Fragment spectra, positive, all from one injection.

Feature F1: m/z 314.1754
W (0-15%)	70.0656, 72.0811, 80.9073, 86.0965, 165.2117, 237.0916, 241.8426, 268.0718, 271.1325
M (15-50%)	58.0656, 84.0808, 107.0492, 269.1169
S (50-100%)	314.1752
[M]+ of C19H24NO3; a weak lead is Lotusine, COc1cc2c(cc1O)CC[N+](C)(C)C2Cc1ccc(O)cc1 or something close to it. Confidence 0.60. Retention time: 2.0 min.
Annotated peaks: 314.1752 precursor | 271.1325 C17H19O3+ (loss of C2H5N) | 269.1169 C17H17O3+ (loss of C2H7N) | 237.0916 C16H13O2+ (loss of C3H11NO) | 107.0492 C7H7O+ | 86.0965 C5H12N+ | 84.0808 C5H10N+ | 72.0811 C4H10N+ | 70.0656 C4H8N+ | 58.0656 C3H8N+
Structure candidates for C19H24NO3 [M]+, most likely first: Oblongine, COc1ccc2c(c1O)C(Cc1ccc(O)cc1)[N+](C)(C)CC2 18% | Lotusine, COc1cc2c(cc1O)CC[N+](C)(C)C2Cc1ccc(O)cc1 11% | none of these 71%

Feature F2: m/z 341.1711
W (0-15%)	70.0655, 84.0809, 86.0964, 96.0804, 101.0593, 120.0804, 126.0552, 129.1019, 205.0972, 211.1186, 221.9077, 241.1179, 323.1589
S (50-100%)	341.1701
Best ion formula, uncertain: C16H25N2O6+. A better scan would help confirm this. Confidence 0.90. Retention time: 2.1 min.
Annotated peaks: 341.1701 precursor | 241.1179 C11H17N2O4+ | 211.1186 C8H19O6+ | 205.0972 C11H13N2O2+ | 129.1019 C6H13N2O+ | 126.0552 C6H8NO2+ | 120.0804 C8H10N+ | 101.0593 C5H9O2+ | 96.0804 C6H10N+ | 86.0964 C5H12N+ | 84.0809 C5H10N+ | 70.0655 C4H8N+

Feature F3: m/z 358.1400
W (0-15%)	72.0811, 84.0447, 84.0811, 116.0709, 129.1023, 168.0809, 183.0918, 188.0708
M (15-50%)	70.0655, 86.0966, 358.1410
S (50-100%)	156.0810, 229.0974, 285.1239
Best ion formula, uncertain: C18H20N3O5+. Confidence 0.68. Retention time: 2.1 min.
Annotated peaks: 358.1410 precursor | 285.1239 C16H17N2O3+ (loss of C2H3NO2) | 229.0974 C13H13N2O2+ | 188.0708 C11H10NO2+ | 183.0918 C12H11N2+ | 168.0809 C12H10N+ | 156.0810 C11H10N+ | 129.1023 C6H13N2O+ | 116.0709 C5H10NO2+ | 86.0966 C5H12N+ | 84.0811 C5H10N+ | 84.0447 C4H6NO+ | 72.0811 C4H10N+ | 70.0655 C4H8N+

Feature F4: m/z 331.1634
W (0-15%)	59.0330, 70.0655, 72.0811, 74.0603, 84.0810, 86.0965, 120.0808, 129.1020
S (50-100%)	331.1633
Small ions: 129.1020 C6H13N2O+, 120.0808 C8H10N+, 86.0965 C5H12N+, 84.0810 C5H10N+, 74.0603 C3H8NO+, 72.0811 C4H10N+, 70.0655 C4H8N+. No confident formula. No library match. Retention time: 2.1 min.

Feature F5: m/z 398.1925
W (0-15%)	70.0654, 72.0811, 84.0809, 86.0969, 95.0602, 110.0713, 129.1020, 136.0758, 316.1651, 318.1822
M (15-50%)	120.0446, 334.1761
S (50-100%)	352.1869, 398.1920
Neutral losses: CH2O2 to 352.1869, CH2O2 + H2O to 334.1761. Candidate ion formulas, none certain: C18H28N3O7+ (97% of fragment height). Top candidate: [M+H]+ of C18H27N3O7. Assuming C18H28N3O7+: main product ions: 352.1869 C17H26N3O5+, 334.1761 C17H24N3O4+, 318.1822 C17H24N3O3+, 316.1651 C17H22N3O3+, 136.0758 C8H10NO+, 129.1020 C6H13N2O+, 120.0446 C7H6NO+, 110.0713 C5H8N3+, 95.0602 C5H7N2+, 86.0969 C5H12N+, 84.0809 C5H10N+, 72.0811 C4H10N+, 70.0654 C4H8N+. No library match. Retention time: 2.1 min.

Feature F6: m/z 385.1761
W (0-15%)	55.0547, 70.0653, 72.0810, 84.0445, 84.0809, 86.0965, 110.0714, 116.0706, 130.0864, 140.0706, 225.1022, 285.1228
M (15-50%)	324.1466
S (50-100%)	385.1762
Small ions: 140.0706 C7H10NO2+, 130.0864 C6H12NO2+, 116.0706 C5H10NO2+, 110.0714 C5H8N3+, 86.0965 C5H12N+, 84.0809 C5H10N+, 84.0445 C4H6NO+, 72.0810 C4H10N+, 70.0653 C4H8N+, 55.0547 C4H7+. Candidate ion formulas, none certain: C21H25N2O5+ (77% of fragment height). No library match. Retention time: 2.1 min.

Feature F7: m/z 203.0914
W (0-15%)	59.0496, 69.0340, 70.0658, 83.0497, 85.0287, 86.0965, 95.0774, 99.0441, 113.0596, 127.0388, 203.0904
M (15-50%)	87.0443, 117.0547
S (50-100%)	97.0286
Small ions: 127.0388 C6H7O3+, 117.0547 C5H9O3+, 113.0596 C6H9O2+, 99.0441 C5H7O2+, 97.0286 C5H5O2+, 87.0443 C4H7O2+, 85.0287 C4H5O2+, 69.0340 C4H5O+, 59.0496 C3H7O+. No confident formula. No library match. Retention time: 2.1 min.

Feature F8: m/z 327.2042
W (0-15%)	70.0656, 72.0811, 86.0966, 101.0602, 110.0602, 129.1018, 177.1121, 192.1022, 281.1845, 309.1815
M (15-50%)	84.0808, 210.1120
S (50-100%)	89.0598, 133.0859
Small ions: 133.0859 C6H13O3+, 129.1018 C6H13N2O+, 110.0602 C6H8NO+, 101.0602 C5H9O2+, 89.0598 C4H9O2+, 86.0966 C5H12N+, 84.0808 C5H10N+, 72.0811 C4H10N+, 70.0656 C4H8N+. No confident formula. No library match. Retention time: 2.2 min.

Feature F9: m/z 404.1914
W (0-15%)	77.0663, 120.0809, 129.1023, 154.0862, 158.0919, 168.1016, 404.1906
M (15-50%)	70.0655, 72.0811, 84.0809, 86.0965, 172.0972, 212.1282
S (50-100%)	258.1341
Neutral losses: C6H10O4 to 258.1341. Candidate ion formulas, none certain: C18H30NO9+ (76% of fragment height). Assuming C18H30NO9+: peaks explained: 258.1341 C12H20NO5+, 212.1282 C11H18NO3+, 172.0972 C8H14NO3+, 168.1016 C9H14NO2+, 154.0862 C8H12NO2+. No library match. Retention time: 2.2 min.

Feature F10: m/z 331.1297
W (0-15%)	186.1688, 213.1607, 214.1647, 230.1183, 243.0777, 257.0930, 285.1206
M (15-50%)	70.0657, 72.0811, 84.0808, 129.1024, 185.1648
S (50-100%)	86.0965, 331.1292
Best ion formula, uncertain: C12H24N2NaO5S+. Confidence 0.52. Retention time: 2.2 min.
Annotated peaks: 331.1292 precursor | 257.0930 C9H18N2NaO3S+ (loss of C3H6O2) | 243.0777 C8H16N2NaO3S+ (loss of C4H8O2) | 230.1183 C9H21NNaO2S+ | 213.1607 C11H21N2O2+ | 185.1648 C10H21N2O+ | 129.1024 C6H13N2O+ | 86.0965 C5H12N+ | 84.0808 C5H10N+ | 72.0811 C4H10N+ | 70.0657 C4H8N+

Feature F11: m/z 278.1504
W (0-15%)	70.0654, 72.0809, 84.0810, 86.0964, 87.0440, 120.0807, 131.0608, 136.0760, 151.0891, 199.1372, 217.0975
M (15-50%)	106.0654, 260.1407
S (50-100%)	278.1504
Best ion formula, uncertain: C14H20N3O3+. Confidence 0.51. Retention time: 2.2 min.
Annotated peaks: 278.1504 precursor | 217.0975 C12H13N2O2+ (loss of C2H7NO) | 136.0760 C8H10NO+ | 131.0608 C8H7N2+ | 120.0807 C8H10N+ | 106.0654 C7H8N+ | 87.0440 C4H7O2+ | 86.0964 C5H12N+ | 84.0810 C5H10N+ | 72.0809 C4H10N+ | 70.0654 C4H8N+

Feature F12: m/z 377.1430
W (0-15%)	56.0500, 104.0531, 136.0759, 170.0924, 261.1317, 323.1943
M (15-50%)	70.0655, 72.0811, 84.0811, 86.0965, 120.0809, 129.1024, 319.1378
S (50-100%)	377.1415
Small ions: 170.0924 C7H12N3O2+, 136.0759 C8H10NO+, 129.1024 C6H13N2O+, 120.0809 C8H10N+, 86.0965 C5H12N+, 84.0811 C5H10N+, 72.0811 C4H10N+, 70.0655 C4H8N+, 56.0500 C3H6N+. No confident formula. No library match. Retention time: 2.2 min.

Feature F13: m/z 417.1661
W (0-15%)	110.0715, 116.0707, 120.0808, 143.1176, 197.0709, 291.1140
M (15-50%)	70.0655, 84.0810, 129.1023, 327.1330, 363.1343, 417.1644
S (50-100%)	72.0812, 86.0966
Neutral losses: 3 H2O to 363.1343. Small ions: 143.1176 C7H15N2O+, 129.1023 C6H13N2O+, 120.0808 C8H10N+, 116.0707 C5H10NO2+, 110.0715 C5H8N3+, 86.0966 C5H12N+, 84.0810 C5H10N+, 72.0812 C4H10N+, 70.0655 C4H8N+. Candidate ion formulas, none certain: C21H25N2O7+ (82% of fragment height). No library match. Retention time: 2.3 min.

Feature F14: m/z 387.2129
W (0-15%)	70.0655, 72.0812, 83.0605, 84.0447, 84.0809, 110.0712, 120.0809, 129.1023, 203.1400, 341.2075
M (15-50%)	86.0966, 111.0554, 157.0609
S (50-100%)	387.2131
Best ion formula, uncertain: C18H31N2O7+. Confidence 0.60. Retention time: 2.3 min.
Annotated peaks: 387.2131 precursor | 341.2075 C17H29N2O5+ (loss of CH2O2) | 157.0609 C6H9N2O3+ | 129.1023 C6H13N2O+ | 111.0554 C5H7N2O+ | 86.0966 C5H12N+ | 84.0809 C5H10N+ | 72.0812 C4H10N+ | 70.0655 C4H8N+

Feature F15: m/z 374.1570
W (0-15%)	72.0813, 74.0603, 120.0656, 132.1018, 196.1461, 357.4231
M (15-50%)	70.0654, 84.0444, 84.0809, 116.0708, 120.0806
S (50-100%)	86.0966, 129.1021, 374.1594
Small ions: 132.1018 C6H14NO2+, 129.1021 C6H13N2O+, 120.0806 C8H10N+, 120.0656 C4H10NO3+, 116.0708 C5H10NO2+, 86.0966 C5H12N+, 84.0809 C5H10N+, 84.0444 C4H6NO+, 74.0603 C3H8NO+, 72.0813 C4H10N+, 70.0654 C4H8N+. Candidate ion formulas, none certain: C16H20N7O4+ (87% of fragment height). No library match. Retention time: 2.3 min.

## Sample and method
Species: Homo sapiens
Mass spectrometer: Q Exactive
Time: 14 days before diet
Clinical group: rheumatoid arthritis
Material: feces
Treatment: Rox diet
Study: Pilot Data - Human Rheumatoid arthritis
Keywords: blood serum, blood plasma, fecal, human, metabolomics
